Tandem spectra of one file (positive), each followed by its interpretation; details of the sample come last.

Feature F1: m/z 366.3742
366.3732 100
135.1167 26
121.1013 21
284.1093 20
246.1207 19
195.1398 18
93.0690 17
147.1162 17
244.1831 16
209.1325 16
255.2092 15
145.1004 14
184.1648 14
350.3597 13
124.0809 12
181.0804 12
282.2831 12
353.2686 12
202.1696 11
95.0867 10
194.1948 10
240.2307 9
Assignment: Tentative composition C24H48NO+. A better scan would help confirm this. Retention 8.9 min.

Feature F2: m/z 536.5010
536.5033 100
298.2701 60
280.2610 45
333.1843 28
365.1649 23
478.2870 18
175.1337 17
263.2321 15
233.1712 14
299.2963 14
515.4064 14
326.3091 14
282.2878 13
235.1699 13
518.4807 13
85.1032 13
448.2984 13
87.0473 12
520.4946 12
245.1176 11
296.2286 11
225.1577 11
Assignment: The ion is C34H66NO3+. A better scan would help confirm this. Much of the strong signal is not assigned to this ion. Retention 9.0 min.

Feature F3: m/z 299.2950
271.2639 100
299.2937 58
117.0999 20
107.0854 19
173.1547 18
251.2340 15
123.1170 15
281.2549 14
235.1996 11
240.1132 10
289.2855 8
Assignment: Tentative composition C19H39O2+. (p = 0.63). Retention 9.0 min.
Candidates for C19H38O2 [M+H]+, with the chance of each: Ethyl heptadecanoate, CCCCCCCCCCCCCCCCC(=O)OCC, p=0.20; nonyl 8-methylnonanoate, CCCCCCCCCOC(=O)CCCCCCC(C)C, p=0.05; other, p=0.75
Assigned peaks: 107.0854 = C8H11+; 123.1170 = C9H15+; 173.1547 = C10H21O2+; 271.2639 = C17H35O2+; 299.2937 = C19H39O2+ (precursor)

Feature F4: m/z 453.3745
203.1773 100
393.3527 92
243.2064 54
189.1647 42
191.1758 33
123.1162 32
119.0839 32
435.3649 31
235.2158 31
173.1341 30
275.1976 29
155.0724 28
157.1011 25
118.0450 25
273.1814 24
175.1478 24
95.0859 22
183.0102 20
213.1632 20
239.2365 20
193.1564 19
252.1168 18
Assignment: Mass differences fit H2O to 435.3649, C2H4O2 to 393.3527. Fragments with one fitting formula: 157.1011 C12H13+, 95.0859 C7H11+. No confident formula. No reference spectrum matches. Retention 9.0 min.

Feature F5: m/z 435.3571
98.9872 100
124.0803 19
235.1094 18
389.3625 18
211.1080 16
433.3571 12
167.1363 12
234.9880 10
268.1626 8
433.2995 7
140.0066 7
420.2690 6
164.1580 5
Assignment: Tentative composition C24H52O4P+. Much of the strong signal is not assigned to this ion. Retention 9.0 min.

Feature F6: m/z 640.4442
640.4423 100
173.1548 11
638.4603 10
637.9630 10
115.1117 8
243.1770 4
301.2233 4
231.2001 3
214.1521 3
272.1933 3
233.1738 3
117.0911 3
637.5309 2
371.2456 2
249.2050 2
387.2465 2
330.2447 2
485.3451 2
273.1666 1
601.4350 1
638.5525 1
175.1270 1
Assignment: Fragments with one fitting formula: 173.1548 C10H21O2+. No confident formula. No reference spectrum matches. Retention 9.1 min.

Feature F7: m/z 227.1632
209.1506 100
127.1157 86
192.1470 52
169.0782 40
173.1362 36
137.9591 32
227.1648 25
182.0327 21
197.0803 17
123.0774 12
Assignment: Tentative composition C13H23O3+. A better scan would help confirm this. Much of the strong signal is not assigned to this ion. Retention 9.1 min.

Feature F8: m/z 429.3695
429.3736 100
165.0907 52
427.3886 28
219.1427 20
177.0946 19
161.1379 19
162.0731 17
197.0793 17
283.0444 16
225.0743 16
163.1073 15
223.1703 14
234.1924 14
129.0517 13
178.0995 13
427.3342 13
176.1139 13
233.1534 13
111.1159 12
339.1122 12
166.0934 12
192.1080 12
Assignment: The ion is C29H49O2+. A better scan would help confirm this. Much of the strong signal is not assigned to this ion. Retention 9.1 min.

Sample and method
Sample origin: Homo sapiens
Mass spectrometer: maXis
Preparation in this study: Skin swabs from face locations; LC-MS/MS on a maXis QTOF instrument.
Sample metadata: material: facial skin swab; treatment: Colgate facial cleanser; time: day 1, 24 hours after first use
Dataset: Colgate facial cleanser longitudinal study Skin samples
Tags: Facial cleanser, skin, temporal
